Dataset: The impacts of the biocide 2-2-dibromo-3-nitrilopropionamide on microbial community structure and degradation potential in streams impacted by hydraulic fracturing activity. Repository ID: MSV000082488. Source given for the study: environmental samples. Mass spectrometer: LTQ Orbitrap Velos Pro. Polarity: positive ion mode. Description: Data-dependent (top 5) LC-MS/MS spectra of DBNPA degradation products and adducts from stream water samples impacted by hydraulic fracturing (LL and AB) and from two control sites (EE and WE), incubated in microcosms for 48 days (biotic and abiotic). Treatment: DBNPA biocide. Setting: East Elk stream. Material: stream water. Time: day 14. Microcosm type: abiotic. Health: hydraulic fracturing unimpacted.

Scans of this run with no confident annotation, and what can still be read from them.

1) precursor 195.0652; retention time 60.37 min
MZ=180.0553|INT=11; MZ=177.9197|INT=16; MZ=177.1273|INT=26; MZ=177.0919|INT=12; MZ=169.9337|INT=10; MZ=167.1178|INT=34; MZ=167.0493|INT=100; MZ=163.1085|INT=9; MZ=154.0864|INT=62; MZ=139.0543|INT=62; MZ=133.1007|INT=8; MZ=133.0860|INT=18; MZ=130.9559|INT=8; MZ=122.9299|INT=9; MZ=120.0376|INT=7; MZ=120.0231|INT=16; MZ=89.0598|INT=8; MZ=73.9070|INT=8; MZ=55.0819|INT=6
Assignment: Formula: undetermined. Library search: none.

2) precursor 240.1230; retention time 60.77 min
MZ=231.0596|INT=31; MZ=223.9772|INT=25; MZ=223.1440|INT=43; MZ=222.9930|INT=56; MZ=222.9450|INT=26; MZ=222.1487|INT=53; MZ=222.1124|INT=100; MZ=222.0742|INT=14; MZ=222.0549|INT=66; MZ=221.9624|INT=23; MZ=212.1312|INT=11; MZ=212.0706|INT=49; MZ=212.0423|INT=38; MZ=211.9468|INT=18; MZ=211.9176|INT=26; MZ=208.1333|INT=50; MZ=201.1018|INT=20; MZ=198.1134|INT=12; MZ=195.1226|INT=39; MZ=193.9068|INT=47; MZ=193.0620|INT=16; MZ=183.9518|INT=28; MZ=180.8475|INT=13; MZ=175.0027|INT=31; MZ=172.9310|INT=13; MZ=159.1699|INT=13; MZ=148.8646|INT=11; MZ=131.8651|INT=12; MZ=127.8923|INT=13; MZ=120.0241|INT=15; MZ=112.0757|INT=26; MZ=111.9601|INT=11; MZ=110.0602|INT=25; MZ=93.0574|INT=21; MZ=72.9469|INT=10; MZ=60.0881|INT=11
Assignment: Formula: undetermined. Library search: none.

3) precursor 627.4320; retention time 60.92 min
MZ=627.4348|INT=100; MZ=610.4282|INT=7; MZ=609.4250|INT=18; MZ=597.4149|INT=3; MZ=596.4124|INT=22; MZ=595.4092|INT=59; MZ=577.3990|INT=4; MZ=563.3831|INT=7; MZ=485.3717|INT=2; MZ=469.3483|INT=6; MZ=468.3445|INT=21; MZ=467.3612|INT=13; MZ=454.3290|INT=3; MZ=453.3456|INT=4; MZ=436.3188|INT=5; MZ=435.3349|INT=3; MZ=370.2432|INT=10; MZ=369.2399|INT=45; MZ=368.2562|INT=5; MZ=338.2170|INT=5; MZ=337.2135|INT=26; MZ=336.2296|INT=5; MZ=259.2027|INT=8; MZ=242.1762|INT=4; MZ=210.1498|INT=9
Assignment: Formula: undetermined. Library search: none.

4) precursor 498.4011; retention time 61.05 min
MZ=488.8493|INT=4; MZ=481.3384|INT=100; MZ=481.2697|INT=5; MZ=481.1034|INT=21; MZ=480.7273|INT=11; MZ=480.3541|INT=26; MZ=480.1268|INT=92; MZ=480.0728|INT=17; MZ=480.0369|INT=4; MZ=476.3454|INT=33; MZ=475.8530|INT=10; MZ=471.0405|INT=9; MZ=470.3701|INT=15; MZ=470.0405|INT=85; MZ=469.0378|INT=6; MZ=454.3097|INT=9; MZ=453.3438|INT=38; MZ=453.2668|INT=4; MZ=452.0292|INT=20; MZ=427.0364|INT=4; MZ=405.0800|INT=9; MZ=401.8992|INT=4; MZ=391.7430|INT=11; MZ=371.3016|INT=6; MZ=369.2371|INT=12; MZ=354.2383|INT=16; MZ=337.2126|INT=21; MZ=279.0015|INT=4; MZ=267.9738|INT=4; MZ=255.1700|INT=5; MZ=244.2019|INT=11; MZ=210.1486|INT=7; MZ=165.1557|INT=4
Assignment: Formula: undetermined. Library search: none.

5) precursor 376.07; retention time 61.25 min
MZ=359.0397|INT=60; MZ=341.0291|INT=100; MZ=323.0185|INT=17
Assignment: Formula: undetermined. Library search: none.

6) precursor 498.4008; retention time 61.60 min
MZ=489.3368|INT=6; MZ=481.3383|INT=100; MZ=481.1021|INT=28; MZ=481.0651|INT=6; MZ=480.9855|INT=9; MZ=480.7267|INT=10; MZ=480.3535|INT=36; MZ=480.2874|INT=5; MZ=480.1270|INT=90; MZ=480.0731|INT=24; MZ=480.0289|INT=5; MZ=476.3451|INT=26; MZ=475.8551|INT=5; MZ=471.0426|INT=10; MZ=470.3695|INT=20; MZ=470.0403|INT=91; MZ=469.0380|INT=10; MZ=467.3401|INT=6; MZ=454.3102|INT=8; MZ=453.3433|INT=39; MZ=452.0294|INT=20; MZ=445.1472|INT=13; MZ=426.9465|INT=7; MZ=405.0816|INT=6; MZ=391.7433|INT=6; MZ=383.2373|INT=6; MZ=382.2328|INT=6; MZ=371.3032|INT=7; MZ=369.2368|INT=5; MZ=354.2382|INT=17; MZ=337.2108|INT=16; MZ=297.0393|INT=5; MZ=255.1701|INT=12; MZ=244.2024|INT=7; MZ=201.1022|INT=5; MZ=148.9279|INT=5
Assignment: Formula: undetermined. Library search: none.

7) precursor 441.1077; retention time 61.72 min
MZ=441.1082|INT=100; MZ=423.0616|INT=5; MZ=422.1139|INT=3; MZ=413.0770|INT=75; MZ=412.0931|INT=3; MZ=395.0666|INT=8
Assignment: Formula: undetermined. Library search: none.

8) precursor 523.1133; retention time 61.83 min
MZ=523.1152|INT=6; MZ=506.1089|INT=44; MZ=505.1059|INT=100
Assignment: Formula: undetermined. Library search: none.

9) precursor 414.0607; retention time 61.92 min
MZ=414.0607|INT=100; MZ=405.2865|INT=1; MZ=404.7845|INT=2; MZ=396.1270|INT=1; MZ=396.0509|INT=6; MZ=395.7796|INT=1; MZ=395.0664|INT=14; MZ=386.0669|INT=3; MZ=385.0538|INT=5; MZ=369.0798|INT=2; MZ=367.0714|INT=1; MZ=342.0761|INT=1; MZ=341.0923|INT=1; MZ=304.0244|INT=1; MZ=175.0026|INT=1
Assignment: Formula: undetermined. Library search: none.

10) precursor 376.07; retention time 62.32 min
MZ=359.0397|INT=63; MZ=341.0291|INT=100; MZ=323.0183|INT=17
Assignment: Formula: undetermined. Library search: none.

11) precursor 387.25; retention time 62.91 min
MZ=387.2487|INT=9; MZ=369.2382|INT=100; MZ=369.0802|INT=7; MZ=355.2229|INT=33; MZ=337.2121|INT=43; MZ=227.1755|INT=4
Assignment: Formula: undetermined. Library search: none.

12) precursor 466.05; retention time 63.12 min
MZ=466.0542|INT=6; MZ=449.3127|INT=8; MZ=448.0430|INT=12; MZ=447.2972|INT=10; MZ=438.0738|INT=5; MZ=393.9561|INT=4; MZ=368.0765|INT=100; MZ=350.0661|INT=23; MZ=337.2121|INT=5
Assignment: Formula: undetermined. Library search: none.

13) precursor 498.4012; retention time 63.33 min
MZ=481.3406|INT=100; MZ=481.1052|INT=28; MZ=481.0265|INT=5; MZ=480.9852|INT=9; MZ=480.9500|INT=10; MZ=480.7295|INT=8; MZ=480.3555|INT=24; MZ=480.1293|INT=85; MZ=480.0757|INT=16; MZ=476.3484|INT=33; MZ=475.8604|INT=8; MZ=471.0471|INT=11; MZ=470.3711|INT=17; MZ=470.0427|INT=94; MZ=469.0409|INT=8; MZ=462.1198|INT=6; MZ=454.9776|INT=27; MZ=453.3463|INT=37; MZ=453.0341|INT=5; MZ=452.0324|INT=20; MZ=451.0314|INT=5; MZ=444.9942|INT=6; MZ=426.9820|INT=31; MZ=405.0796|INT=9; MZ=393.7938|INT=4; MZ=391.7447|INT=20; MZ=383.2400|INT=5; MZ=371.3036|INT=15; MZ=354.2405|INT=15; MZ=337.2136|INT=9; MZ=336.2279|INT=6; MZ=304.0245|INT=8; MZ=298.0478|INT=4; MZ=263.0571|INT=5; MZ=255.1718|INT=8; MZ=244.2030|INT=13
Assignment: Formula: undetermined. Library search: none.

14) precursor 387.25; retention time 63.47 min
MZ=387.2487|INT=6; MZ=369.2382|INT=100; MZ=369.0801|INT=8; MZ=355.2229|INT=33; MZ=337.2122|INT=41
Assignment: Formula: undetermined. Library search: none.

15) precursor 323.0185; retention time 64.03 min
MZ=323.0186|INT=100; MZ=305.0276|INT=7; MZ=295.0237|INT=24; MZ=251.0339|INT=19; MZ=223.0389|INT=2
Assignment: Formula: undetermined. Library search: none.

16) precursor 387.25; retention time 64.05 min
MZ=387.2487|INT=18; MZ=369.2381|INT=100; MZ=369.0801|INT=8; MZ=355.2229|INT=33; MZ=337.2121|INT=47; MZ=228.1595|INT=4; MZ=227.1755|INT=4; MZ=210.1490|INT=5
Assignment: Formula: undetermined. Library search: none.
